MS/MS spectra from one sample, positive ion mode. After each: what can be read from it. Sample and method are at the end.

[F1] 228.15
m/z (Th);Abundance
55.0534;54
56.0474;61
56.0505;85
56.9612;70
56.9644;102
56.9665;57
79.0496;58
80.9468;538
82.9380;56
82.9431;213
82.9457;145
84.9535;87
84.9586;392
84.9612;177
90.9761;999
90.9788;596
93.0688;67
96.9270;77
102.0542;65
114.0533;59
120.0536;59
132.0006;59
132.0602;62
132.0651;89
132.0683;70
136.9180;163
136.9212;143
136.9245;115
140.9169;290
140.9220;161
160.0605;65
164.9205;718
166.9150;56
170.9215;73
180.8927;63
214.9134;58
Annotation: Reads as inorganic or metal-containing ion. This scan alone may not settle the call. Retention 100 s.

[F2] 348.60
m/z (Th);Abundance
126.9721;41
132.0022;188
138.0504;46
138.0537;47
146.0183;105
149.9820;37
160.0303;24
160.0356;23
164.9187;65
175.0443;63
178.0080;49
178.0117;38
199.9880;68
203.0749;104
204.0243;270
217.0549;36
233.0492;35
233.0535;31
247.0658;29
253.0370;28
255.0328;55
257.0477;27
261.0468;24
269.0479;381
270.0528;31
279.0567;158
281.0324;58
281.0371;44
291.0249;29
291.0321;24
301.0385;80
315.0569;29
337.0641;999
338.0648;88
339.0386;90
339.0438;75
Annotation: Reads as inorganic or metal-containing ion. This scan alone may not settle the call. Retention 99 s.

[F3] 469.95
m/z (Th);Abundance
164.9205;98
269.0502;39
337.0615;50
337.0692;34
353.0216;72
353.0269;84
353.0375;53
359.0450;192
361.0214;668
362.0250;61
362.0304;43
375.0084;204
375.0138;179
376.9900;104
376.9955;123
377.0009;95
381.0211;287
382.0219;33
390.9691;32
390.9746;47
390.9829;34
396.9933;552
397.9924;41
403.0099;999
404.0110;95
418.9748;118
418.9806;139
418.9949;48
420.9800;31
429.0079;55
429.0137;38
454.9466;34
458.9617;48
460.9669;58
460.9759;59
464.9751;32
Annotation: Reads as inorganic or metal-containing ion. This scan alone may not settle the call. Retention 100 s.

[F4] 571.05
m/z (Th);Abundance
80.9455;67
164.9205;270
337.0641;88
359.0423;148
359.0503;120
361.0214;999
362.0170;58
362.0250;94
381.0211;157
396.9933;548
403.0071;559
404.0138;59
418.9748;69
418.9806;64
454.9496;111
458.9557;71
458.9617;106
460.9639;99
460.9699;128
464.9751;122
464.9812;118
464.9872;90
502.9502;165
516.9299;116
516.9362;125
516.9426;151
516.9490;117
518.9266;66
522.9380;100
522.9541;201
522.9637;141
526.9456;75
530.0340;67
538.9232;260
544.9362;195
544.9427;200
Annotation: Reads as inorganic or metal-containing ion. This scan alone may not settle the call. Retention 100 s.

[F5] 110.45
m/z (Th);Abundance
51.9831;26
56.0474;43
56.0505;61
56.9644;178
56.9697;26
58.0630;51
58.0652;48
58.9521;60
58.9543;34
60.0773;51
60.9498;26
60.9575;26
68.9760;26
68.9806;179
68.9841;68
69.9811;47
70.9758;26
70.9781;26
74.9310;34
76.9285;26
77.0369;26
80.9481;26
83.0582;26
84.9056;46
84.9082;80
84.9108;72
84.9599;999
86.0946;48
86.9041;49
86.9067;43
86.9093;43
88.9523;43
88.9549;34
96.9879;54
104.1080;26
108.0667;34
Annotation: Reads as inorganic or metal-containing ion. This scan alone may not settle the call. Retention 99 s.

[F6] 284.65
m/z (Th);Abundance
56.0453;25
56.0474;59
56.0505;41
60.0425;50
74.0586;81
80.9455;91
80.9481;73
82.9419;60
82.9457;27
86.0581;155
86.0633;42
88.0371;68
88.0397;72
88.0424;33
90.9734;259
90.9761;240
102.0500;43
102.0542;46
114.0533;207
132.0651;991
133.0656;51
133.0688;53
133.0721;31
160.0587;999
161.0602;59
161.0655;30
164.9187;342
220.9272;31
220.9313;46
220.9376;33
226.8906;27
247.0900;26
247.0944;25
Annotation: Reads as inorganic or metal-containing ion. This scan alone may not settle the call. Retention 99 s.

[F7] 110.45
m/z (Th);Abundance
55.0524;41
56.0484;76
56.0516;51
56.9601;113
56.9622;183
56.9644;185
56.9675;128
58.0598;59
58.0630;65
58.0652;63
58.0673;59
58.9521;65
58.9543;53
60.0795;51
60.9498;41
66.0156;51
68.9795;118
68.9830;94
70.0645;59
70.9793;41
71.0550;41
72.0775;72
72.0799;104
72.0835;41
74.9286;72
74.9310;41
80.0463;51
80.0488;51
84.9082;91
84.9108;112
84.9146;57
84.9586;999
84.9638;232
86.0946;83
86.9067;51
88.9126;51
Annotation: Reads as inorganic or metal-containing ion. This scan alone may not settle the call. Retention 100 s.

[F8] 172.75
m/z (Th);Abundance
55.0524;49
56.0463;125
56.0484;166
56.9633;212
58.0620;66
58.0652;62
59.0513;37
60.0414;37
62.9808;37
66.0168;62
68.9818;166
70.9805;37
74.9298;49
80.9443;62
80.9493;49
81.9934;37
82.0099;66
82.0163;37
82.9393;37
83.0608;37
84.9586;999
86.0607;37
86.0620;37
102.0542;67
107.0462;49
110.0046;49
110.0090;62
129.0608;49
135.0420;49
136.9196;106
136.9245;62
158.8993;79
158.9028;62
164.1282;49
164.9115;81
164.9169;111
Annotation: Reads as inorganic or metal-containing ion. This scan alone may not settle the call. Retention 99 s.

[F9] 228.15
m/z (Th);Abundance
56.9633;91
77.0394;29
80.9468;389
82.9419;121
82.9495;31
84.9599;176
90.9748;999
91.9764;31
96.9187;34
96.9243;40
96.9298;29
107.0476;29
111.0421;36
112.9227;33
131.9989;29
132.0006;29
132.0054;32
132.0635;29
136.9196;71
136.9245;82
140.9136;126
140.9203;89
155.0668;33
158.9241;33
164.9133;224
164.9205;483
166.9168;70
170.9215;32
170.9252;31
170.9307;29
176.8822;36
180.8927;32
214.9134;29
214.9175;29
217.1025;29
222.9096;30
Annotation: Reads as inorganic or metal-containing ion. This scan alone may not settle the call. Retention 99 s.

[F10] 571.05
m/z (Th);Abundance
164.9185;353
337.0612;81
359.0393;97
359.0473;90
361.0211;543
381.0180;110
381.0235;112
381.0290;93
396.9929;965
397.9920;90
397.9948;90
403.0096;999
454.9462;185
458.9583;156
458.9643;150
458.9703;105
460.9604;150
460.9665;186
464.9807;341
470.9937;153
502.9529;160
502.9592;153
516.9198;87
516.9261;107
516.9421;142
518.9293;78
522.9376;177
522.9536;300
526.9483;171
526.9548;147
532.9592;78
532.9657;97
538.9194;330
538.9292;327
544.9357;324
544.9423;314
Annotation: Reads as inorganic or metal-containing ion. This scan alone may not settle the call. Retention 99 s.

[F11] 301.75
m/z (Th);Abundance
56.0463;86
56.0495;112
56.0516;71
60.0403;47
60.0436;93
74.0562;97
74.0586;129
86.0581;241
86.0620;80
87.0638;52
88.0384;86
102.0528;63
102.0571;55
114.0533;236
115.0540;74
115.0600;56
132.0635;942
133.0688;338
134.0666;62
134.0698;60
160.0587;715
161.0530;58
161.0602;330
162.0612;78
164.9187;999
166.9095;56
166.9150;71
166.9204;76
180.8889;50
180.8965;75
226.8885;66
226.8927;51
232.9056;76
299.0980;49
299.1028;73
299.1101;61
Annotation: Reads as inorganic or metal-containing ion. This scan alone may not settle the call. Retention 100 s.

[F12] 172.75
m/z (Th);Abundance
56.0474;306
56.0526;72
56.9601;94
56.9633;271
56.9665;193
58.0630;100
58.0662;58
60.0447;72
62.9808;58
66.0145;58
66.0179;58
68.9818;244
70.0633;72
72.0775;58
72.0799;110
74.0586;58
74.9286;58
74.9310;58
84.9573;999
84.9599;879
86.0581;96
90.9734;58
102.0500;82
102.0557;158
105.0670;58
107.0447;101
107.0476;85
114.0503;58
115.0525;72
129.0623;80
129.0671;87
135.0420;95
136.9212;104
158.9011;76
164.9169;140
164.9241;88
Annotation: Reads as inorganic or metal-containing ion. This scan alone may not settle the call. Retention 100 s.

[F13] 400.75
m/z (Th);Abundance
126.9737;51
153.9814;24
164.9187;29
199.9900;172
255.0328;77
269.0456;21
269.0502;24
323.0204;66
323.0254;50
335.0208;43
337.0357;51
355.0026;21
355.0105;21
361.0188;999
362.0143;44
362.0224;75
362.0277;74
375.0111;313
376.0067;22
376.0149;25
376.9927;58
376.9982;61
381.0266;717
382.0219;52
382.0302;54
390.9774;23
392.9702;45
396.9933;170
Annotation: Reads as inorganic or metal-containing ion. This scan alone may not settle the call. Retention 100 s.

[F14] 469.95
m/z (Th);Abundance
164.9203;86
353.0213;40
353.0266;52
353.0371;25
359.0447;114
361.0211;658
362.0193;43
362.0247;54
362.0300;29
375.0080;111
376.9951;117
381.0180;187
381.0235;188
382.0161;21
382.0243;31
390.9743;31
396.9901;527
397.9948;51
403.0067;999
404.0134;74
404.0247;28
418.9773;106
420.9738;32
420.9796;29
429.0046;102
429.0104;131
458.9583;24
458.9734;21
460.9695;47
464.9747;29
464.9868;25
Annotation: Reads as inorganic or metal-containing ion. This scan alone may not settle the call. Retention 99 s.

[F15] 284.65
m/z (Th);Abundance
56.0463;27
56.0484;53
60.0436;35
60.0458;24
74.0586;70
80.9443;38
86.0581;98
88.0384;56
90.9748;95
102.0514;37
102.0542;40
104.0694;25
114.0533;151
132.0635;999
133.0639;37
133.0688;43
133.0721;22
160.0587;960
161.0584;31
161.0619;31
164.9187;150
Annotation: Reads as inorganic or metal-containing ion. This scan alone may not settle the call. Retention 100 s.

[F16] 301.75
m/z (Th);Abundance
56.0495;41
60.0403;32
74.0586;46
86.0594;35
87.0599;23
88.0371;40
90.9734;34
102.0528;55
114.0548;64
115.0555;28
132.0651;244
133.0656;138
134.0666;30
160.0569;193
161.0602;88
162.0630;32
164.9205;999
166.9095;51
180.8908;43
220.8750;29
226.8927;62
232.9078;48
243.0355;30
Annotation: Reads as inorganic or metal-containing ion. This scan alone may not settle the call. Retention 99 s.

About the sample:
Species named by the depositors: Water
Sample: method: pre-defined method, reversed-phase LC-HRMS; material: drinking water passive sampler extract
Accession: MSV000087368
